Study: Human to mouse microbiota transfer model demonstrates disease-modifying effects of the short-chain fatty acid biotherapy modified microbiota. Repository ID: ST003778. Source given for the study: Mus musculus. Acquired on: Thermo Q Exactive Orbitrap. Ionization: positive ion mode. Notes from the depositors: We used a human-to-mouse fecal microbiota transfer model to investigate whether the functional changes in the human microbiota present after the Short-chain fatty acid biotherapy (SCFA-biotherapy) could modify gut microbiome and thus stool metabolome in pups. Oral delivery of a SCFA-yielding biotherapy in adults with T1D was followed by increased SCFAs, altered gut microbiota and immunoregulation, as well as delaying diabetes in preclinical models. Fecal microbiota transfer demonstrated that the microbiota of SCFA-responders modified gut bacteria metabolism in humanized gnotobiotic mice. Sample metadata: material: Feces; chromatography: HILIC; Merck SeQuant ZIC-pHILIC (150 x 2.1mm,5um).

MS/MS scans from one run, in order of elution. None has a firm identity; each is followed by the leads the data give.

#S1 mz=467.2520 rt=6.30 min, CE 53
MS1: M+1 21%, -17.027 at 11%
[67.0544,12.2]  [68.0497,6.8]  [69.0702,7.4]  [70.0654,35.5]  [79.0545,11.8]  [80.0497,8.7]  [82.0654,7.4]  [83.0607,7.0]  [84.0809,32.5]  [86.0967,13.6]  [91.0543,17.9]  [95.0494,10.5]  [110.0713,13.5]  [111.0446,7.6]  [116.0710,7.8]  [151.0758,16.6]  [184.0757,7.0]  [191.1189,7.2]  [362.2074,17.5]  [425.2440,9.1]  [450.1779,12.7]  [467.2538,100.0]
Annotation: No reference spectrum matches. Tentative formulas, best first: C23H31N8O3+ (91% of fragment height). By mass alone: 151.0758 C9H11O2+, 116.0710 C5H10NO2+, 111.0446 C6H7O2+, 110.0713 C5H8N3+, 95.0494 C6H7O+, 91.0543 C7H7+, 86.0967 C5H12N+, 84.0809 C5H10N+, 83.0607 C4H7N2+, 82.0654 C5H8N+, 80.0497 C5H6N+, 79.0545 C6H7+, 70.0654 C4H8N+, 69.0702 C5H9+, 68.0497 C4H6N+, 67.0544 C5H7+. Often a marker: 110.0713 (histidine immonium), 91.0543 (benzyl or tropylium), 84.0809 (lysine or pipecolate immonium); isomers are possible.

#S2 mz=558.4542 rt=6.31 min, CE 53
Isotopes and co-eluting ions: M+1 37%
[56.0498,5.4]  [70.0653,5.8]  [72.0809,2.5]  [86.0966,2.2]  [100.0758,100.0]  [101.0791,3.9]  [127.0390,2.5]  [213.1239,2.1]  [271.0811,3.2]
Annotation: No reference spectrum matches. Tentative formulas, best first: C35H60NO4+ (78% of fragment height). By mass alone: 100.0758 C5H10NO+, 70.0653 C4H8N+, 56.0498 C3H6N+.

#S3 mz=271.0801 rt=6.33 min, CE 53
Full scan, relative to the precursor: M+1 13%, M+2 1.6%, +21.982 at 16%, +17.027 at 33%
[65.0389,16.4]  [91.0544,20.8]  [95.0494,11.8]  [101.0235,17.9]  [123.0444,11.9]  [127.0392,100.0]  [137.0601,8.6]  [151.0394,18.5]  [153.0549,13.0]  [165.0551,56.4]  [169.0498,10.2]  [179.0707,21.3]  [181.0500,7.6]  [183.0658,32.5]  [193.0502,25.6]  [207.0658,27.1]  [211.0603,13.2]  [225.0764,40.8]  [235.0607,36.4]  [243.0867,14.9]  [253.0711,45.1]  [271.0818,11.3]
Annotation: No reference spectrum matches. No confident formula. By mass alone: 169.0498 C8H9O4+, 153.0549 C8H9O3+, 137.0601 C8H9O2+, 127.0392 C6H7O3+, 123.0444 C7H7O2+, 101.0235 C4H5O3+, 95.0494 C6H7O+, 91.0544 C7H7+, 65.0389 C5H5+. Often a marker: 91.0544 (benzyl or tropylium); isomers are possible.

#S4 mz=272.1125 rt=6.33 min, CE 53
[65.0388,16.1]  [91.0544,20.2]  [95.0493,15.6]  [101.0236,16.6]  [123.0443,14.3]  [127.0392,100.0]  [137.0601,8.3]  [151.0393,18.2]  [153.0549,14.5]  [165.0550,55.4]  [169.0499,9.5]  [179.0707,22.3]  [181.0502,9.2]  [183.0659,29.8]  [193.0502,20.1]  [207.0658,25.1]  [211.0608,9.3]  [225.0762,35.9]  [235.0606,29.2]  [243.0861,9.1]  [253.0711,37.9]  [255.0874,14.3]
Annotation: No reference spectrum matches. Tentative formulas, best first: C12H18NO6+ (88% of fragment height). If C12H18NO6+: assigned ions: 255.0874 C12H15O6+, 243.0861 C11H15O6+, 225.0762 C11H13O5+, 211.0608 C10H11O5+, 207.0658 C11H11O4+, 193.0502 C10H9O4+, 183.0659 C9H11O4+, 181.0502 C9H9O4+, 179.0707 C10H11O3+, 169.0499 C8H9O4+, 165.0550 C9H9O3+, 153.0549 C8H9O3+, 151.0393 C8H7O3+, 137.0601 C8H9O2+, 127.0392 C6H7O3+, 123.0443 C7H7O2+, 101.0236 C4H5O3+, 95.0493 C6H7O+, 91.0544 C7H7+, 65.0388 C5H5+. The spectrum may be mixed.

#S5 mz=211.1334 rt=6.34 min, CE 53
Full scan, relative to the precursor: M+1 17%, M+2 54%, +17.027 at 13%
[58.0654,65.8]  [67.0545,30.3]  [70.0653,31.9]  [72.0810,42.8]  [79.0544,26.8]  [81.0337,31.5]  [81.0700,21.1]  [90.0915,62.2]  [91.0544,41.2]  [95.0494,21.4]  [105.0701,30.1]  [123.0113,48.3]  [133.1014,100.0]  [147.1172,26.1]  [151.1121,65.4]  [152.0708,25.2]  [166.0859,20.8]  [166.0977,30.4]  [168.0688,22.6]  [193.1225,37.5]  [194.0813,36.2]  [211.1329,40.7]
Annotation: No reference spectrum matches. No confident formula. Mass differences fit H2O to 193.1225, C2H4O2 to 151.1121, CH2O2 + H2O to 147.1172. By mass alone: 166.0977 C8H12N3O+, 152.0708 C8H10NO2+, 151.1121 C10H15O+, 147.1172 C11H15+, 133.1014 C10H13+, 105.0701 C8H9+, 95.0494 C6H7O+, 91.0544 C7H7+, 90.0915 C4H12NO+, 81.0700 C6H9+, 81.0337 C5H5O+, 79.0544 C6H7+, 72.0810 C4H10N+, 67.0545 C5H7+, 58.0654 C3H8N+. Often a marker: 91.0544 (benzyl or tropylium); isomers are possible.

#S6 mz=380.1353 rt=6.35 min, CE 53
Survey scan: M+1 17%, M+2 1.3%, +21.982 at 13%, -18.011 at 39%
[65.0388,33.1] [C5H5+]  [67.0544,19.6] [C5H7+]  [70.0653,44.0] [C4H8N+]  [79.0544,20.3] [C6H7+]  [80.0496,21.4] [C5H6N+]  [81.0336,25.5] [C5H5O+]  [84.0810,26.3] [C5H10N+]  [91.0544,32.1] [C7H7+]  [95.0492,49.8] [C6H7O+]  [103.0543,15.7] [C8H7+]  [110.0604,18.5] [C6H8NO+]  [111.0442,30.2] [C6H7O2+]  [120.0447,15.8] [C7H6NO+]  [120.0813,14.5] [C8H10N+]  [127.0394,40.0] [C6H7O3+]  [128.0709,21.4] [C6H10NO2+]  [236.0921,81.9] [C12H14NO4+]  [253.0710,14.2] [C12H13O6+]  [254.1026,75.2] [C12H16NO5+]  [362.1241,58.2] [C18H20NO7+ (loss of H2O)]  [362.1635,14.3]  [380.1351,100.0] [C18H22NO8+ (precursor)]
Annotation: Best ion formula, uncertain: C18H22NO8+.

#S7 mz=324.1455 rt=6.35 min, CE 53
[67.0544,22.0] [C5H7+]  [70.0653,99.9] [C4H8N+]  [79.0544,27.8] [C6H7+]  [80.0496,21.6] [C5H6N+]  [81.0336,42.8] [C5H5O+]  [84.0810,47.4] [C5H10N+]  [91.0544,27.9] [C7H7+]  [95.0495,21.1] [C6H7O+]  [107.0493,24.3] [C7H7O+]  [111.0442,26.0] [C6H7O2+]  [115.0546,21.3] [C9H7+]  [116.0707,24.4] [C5H10NO2+]  [126.0553,23.5] [C6H8NO2+]  [127.0392,100.0] [C6H7O3+]  [134.0603,22.4] [C8H8NO+]  [144.0812,25.1] [C10H10N+]  [160.0760,67.6] [C10H10NO+]  [181.0494,37.0] [C9H9O4+]  [200.0918,21.7] [C9H14NO4+]  [250.1074,39.3] [C13H16NO4+ (loss of C3H6O2)]  [307.1349,22.4]  [308.1503,29.8]
Annotation: Best ion formula, uncertain: C16H22NO6+. This ion alone may not settle the call. The spectrum may be mixed.

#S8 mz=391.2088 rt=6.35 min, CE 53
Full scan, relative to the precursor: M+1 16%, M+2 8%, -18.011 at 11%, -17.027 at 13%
[65.0388,22.2] [C5H5+]  [67.0545,13.7] [C5H7+]  [68.0497,9.9] [C4H6N+]  [70.0653,73.1] [C4H8N+]  [71.0857,11.7] [C5H11+]  [79.0544,14.5] [C6H7+]  [80.0497,12.4] [C5H6N+]  [81.0337,30.8] [C5H5O+]  [84.0809,22.2] [C5H10N+]  [86.0965,16.7] [C5H12N+]  [91.0544,20.6] [C7H7+]  [95.0492,13.4] [C6H7O+]  [111.0443,15.0] [C6H7O2+]  [149.0237,77.8] [C8H5O3+]  [167.0345,10.4] [C8H7O4+]  [196.0971,12.8] [C10H14NO3+]  [214.1075,13.0] [C10H16NO4+]  [229.1548,12.2] [C11H21N2O3+]  [307.1661,10.4] [C16H23N2O4+ (loss of CH8O4)]  [355.1869,100.0] [C17H27N2O6+ (loss of 2 H2O)]  [356.1907,22.4]  [373.1982,25.7] [C17H29N2O7+ (loss of H2O)]
Annotation: Best ion formula, uncertain: C17H31N2O8+. The call may need more than this one scan.

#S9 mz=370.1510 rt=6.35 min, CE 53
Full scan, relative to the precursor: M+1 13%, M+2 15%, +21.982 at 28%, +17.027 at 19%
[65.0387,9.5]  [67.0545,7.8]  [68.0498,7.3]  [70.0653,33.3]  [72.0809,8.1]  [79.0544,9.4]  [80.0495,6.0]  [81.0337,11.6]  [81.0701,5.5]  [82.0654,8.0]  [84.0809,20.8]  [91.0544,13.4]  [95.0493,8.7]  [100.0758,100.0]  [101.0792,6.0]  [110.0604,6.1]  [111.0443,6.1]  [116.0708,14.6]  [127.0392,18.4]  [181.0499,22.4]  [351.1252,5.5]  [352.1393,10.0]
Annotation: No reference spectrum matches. Tentative formulas, best first: C17H24NO8+ (97% of fragment height). If C17H24NO8+: fragment formulas: 352.1393 C17H22NO7+, 181.0499 C9H9O4+, 127.0392 C6H7O3+, 116.0708 C5H10NO2+, 111.0443 C6H7O2+, 110.0604 C6H8NO+, 100.0758 C5H10NO+, 95.0493 C6H7O+, 91.0544 C7H7+, 84.0809 C5H10N+, 82.0654 C5H8N+, 81.0701 C6H9+, 81.0337 C5H5O+, 80.0495 C5H6N+, 79.0544 C6H7+, 72.0809 C4H10N+, 70.0653 C4H8N+, 68.0498 C4H6N+, 67.0545 C5H7+, 65.0387 C5H5+.

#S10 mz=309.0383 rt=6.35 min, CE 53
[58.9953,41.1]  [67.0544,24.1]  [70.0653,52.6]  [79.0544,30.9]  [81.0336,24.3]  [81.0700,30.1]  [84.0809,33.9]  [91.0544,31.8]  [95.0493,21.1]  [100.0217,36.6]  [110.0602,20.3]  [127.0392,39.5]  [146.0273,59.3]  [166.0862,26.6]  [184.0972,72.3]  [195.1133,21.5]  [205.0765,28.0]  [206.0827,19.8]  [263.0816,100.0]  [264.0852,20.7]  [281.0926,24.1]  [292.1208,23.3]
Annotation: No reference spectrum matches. No confident formula. By mass alone: 127.0392 C6H7O3+, 110.0602 C6H8NO+, 95.0493 C6H7O+, 91.0544 C7H7+, 84.0809 C5H10N+, 81.0700 C6H9+, 81.0336 C5H5O+, 79.0544 C6H7+, 70.0653 C4H8N+, 67.0544 C5H7+. Often a marker: 91.0544 (benzyl or tropylium), 84.0809 (lysine or pipecolate immonium), 70.0653 (proline immonium); isomers are possible. The spectrum may be mixed.

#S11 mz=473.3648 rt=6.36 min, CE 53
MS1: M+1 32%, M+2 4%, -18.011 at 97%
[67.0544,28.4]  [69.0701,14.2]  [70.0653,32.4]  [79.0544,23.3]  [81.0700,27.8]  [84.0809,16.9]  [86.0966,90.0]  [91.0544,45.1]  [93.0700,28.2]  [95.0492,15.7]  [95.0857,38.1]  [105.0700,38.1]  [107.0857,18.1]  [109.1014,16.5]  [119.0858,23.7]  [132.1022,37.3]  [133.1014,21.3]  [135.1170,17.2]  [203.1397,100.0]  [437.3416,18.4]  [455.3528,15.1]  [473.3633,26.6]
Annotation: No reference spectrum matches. No confident formula. By mass alone: 135.1170 C10H15+, 133.1014 C10H13+, 132.1022 C6H14NO2+, 119.0858 C9H11+, 109.1014 C8H13+, 107.0857 C8H11+, 105.0700 C8H9+, 95.0857 C7H11+, 95.0492 C6H7O+, 93.0700 C7H9+, 91.0544 C7H7+, 86.0966 C5H12N+, 84.0809 C5H10N+, 81.0700 C6H9+, 79.0544 C6H7+, 70.0653 C4H8N+, 69.0701 C5H9+, 67.0544 C5H7+. Often a marker: 91.0544 (benzyl or tropylium), 86.0966 (leucine or isoleucine immonium), 84.0809 (lysine or pipecolate immonium); isomers are possible.

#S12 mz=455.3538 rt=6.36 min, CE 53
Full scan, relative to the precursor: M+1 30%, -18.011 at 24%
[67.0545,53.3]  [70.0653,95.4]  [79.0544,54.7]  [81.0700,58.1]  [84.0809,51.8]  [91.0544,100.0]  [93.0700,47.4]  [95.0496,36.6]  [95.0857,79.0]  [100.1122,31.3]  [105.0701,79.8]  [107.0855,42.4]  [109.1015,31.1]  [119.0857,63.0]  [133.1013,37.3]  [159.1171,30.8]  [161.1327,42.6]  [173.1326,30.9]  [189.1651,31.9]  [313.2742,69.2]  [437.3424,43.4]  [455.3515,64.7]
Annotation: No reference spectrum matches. No confident formula. Mass differences fit H2O to 437.3424. By mass alone: 173.1326 C13H17+, 161.1327 C12H17+, 159.1171 C12H15+, 133.1013 C10H13+, 119.0857 C9H11+, 109.1015 C8H13+, 107.0855 C8H11+, 105.0701 C8H9+, 100.1122 C6H14N+, 95.0857 C7H11+, 95.0496 C6H7O+, 93.0700 C7H9+, 91.0544 C7H7+, 84.0809 C5H10N+, 81.0700 C6H9+, 79.0544 C6H7+, 70.0653 C4H8N+, 67.0545 C5H7+. Often a marker: 91.0544 (benzyl or tropylium), 84.0809 (lysine or pipecolate immonium), 70.0653 (proline immonium); isomers are possible.

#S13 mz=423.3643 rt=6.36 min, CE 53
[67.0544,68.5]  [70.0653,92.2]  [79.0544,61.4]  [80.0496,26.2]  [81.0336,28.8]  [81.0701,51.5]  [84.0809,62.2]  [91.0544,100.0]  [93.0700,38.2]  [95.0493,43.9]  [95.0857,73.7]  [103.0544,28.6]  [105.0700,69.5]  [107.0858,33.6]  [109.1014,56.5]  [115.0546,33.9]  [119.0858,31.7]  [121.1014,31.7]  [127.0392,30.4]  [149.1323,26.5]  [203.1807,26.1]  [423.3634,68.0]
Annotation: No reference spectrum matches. No confident formula. By mass alone: 149.1323 C11H17+, 127.0392 C6H7O3+, 121.1014 C9H13+, 119.0858 C9H11+, 115.0546 C9H7+, 109.1014 C8H13+, 107.0858 C8H11+, 105.0700 C8H9+, 103.0544 C8H7+, 95.0857 C7H11+, 95.0493 C6H7O+, 93.0700 C7H9+, 91.0544 C7H7+, 84.0809 C5H10N+, 81.0701 C6H9+, 81.0336 C5H5O+, 80.0496 C5H6N+, 79.0544 C6H7+, 70.0653 C4H8N+, 67.0544 C5H7+. Often a marker: 91.0544 (benzyl or tropylium), 84.0809 (lysine or pipecolate immonium), 70.0653 (proline immonium); isomers are possible. The spectrum may be mixed.

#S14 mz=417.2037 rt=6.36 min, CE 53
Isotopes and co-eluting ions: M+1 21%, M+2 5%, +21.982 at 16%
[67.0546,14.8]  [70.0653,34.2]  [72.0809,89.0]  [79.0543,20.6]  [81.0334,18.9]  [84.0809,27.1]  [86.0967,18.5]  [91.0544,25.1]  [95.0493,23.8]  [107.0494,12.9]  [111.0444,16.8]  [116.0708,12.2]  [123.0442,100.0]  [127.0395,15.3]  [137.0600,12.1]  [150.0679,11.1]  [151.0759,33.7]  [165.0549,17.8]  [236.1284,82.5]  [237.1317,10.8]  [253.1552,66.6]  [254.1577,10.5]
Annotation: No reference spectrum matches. Tentative formulas, best first: C22H29N2O6+ (100% of fragment height). By mass alone: 151.0759 C9H11O2+, 137.0600 C8H9O2+, 127.0395 C6H7O3+, 123.0442 C7H7O2+, 116.0708 C5H10NO2+, 111.0444 C6H7O2+, 107.0494 C7H7O+, 95.0493 C6H7O+, 91.0544 C7H7+, 86.0967 C5H12N+, 84.0809 C5H10N+, 81.0334 C5H5O+, 79.0543 C6H7+, 72.0809 C4H10N+, 70.0653 C4H8N+, 67.0546 C5H7+. Often a marker: 91.0544 (benzyl or tropylium), 86.0967 (leucine or isoleucine immonium), 84.0809 (lysine or pipecolate immonium); isomers are possible.

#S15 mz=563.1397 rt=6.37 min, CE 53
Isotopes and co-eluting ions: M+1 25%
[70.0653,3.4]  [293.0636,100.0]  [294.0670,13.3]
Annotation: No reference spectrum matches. Tentative formulas, best first: C20H28N4O13P+ (95% of fragment height).

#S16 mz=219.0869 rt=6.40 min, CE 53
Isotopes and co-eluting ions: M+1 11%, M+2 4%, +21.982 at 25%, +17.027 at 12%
[57.0339,2.5]  [60.0447,3.8]  [68.0498,2.7]  [71.0494,3.7]  [72.0810,5.3]  [80.0497,3.4]  [81.0337,4.1] [C5H5O+]  [83.0493,3.6]  [86.0966,3.0]  [91.0543,2.4]  [95.0605,5.2]  [99.0443,4.5] [C5H7O2+]  [103.0392,3.0]  [111.0443,15.0] [C6H7O2+]  [127.0393,100.0] [C6H7O3+ (loss of C3H8O3)]  [128.0426,6.7]  [132.1023,2.1]  [145.0499,29.7] [C6H9O4+ (loss of C3H6O2)]  [146.0525,2.1]  [174.1030,7.0]  [200.0924,2.9]  [219.0839,2.3]
Annotation: Ion C9H15O6+, likely [M+H]+ of C9H14O6; structure open.

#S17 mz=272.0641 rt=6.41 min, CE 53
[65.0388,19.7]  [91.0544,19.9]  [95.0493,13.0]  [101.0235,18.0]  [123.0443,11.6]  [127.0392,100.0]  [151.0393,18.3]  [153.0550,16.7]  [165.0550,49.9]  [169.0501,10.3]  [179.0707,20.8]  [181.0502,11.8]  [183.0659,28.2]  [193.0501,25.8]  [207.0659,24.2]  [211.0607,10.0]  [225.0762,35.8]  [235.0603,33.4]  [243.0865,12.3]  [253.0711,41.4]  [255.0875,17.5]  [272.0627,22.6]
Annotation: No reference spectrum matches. No confident formula. By mass alone: 169.0501 C8H9O4+, 153.0550 C8H9O3+, 127.0392 C6H7O3+, 123.0443 C7H7O2+, 101.0235 C4H5O3+, 95.0493 C6H7O+, 91.0544 C7H7+, 65.0388 C5H5+. Often a marker: 91.0544 (benzyl or tropylium); isomers are possible. The spectrum may be mixed.

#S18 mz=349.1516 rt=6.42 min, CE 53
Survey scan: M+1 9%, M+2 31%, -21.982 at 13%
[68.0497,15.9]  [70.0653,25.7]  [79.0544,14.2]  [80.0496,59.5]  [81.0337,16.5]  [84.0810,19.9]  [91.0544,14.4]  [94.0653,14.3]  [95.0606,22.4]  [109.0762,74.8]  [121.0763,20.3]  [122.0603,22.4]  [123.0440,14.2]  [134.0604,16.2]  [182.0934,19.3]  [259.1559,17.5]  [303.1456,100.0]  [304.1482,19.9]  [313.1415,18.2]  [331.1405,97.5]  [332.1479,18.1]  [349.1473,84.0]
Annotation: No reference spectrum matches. Tentative formulas, best first: C16H21N4O5+ (87% of fragment height). If right, neutral C16H20N4O5, [M+H]+. If C16H21N4O5+: main product ions: 331.1405 C16H19N4O4+, 303.1456 C15H19N4O3+, 259.1559 C14H19N4O+, 182.0934 C8H12N3O2+, 134.0604 C8H8NO+, 123.0440 C7H7O2+, 122.0603 C7H8NO+, 121.0763 C7H9N2+, 109.0762 C6H9N2+, 95.0606 C5H7N2+, 94.0653 C6H8N+, 91.0544 C7H7+, 84.0810 C5H10N+, 81.0337 C5H5O+, 80.0496 C5H6N+, 79.0544 C6H7+, 70.0653 C4H8N+, 68.0497 C4H6N+. Mass differences fit H2O to 331.1405, CH2O2 to 303.1456.

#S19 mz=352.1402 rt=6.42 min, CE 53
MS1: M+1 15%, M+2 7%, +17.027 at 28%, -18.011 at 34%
[65.0388,12.4] [C5H5+]  [67.0544,16.1] [C5H7+]  [68.0497,14.2] [C4H6N+]  [70.0653,24.3] [C4H8N+]  [79.0545,14.5] [C6H7+]  [80.0496,15.6] [C5H6N+]  [81.0338,24.8] [C5H5O+]  [84.0809,26.5] [C5H10N+]  [91.0544,22.3] [C7H7+]  [94.0654,20.6] [C6H8N+]  [95.0495,14.2] [C6H7O+]  [95.0604,13.1]  [109.0762,20.7]  [111.0443,12.1] [C6H7O2+]  [127.0392,17.5] [C6H7O3+]  [136.0761,20.9] [C8H10NO+]  [208.0972,52.7] [C11H14NO3+]  [226.1071,12.8] [C11H16NO4+]  [333.1553,45.8]  [334.1259,22.9]  [334.1673,10.8]  [352.1393,100.0] [C17H22NO7+ (precursor)]
Annotation: Best ion formula, uncertain: C17H22NO7+. The call may need more than this one scan.

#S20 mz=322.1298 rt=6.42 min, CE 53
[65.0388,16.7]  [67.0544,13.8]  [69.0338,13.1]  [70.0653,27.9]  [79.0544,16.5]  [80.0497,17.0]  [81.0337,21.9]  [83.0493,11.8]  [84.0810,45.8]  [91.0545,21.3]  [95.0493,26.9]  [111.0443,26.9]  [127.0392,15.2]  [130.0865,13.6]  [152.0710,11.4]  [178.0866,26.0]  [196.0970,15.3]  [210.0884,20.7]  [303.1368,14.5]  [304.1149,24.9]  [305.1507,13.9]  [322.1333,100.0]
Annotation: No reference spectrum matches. Tentative formulas, best first: C16H20NO6+ (86% of fragment height); C8H26N3O6P2+ (81% of fragment height). If right, neutral C16H19NO6, [M+H]+. If C16H20NO6+: fragments: 196.0970 C10H14NO3+, 178.0866 C10H12NO2+, 152.0710 C8H10NO2+, 130.0865 C6H12NO2+, 127.0392 C6H7O3+, 111.0443 C6H7O2+, 95.0493 C6H7O+, 91.0545 C7H7+, 84.0810 C5H10N+, 83.0493 C5H7O+, 81.0337 C5H5O+, 80.0497 C5H6N+, 79.0544 C6H7+, 70.0653 C4H8N+, 69.0338 C4H5O+, 67.0544 C5H7+, 65.0388 C5H5+. The spectrum may be mixed.

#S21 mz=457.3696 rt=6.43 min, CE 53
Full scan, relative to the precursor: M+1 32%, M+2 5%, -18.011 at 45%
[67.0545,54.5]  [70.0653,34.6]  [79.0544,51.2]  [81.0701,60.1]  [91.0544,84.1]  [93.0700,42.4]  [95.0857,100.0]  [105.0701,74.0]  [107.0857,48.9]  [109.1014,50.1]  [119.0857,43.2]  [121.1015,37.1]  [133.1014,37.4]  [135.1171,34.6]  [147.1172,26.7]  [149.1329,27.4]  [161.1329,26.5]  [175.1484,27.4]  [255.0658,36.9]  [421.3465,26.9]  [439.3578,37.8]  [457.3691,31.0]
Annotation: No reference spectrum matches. No confident formula. Mass differences fit H2O to 439.3578. By mass alone: 161.1329 C12H17+, 149.1329 C11H17+, 147.1172 C11H15+, 135.1171 C10H15+, 133.1014 C10H13+, 121.1015 C9H13+, 119.0857 C9H11+, 109.1014 C8H13+, 107.0857 C8H11+, 105.0701 C8H9+, 95.0857 C7H11+, 93.0700 C7H9+, 91.0544 C7H7+, 81.0701 C6H9+, 79.0544 C6H7+, 70.0653 C4H8N+, 67.0545 C5H7+. Often a marker: 91.0544 (benzyl or tropylium), 70.0653 (proline immonium); isomers are possible.

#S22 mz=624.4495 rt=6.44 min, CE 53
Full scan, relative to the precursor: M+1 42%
[67.0543,32.5] [C5H7+]  [70.0653,40.6]  [79.0546,37.8] [C6H7+]  [81.0699,31.3] [C6H9+]  [91.0543,60.4] [C7H7+]  [93.0701,30.1] [C7H9+]  [95.0856,32.4] [C7H11+]  [105.0700,37.3] [C8H9+]  [107.0855,29.4] [C8H11+]  [109.1011,25.0] [C8H13+]  [119.0858,50.9] [C9H11+]  [121.1015,23.3] [C9H13+]  [133.1014,26.4] [C10H13+]  [147.1174,24.9] [C11H15+]  [175.1484,29.2] [C13H19+]  [177.1644,27.8] [C13H21+]  [201.1641,27.8] [C15H21+]  [207.1749,43.6] [C14H23O+]  [421.3469,41.8]  [439.3575,100.0]  [440.3616,36.5]  [457.3690,69.5] [C30H49O3+]
Annotation: Best ion formula, uncertain: C35H62NO8+.
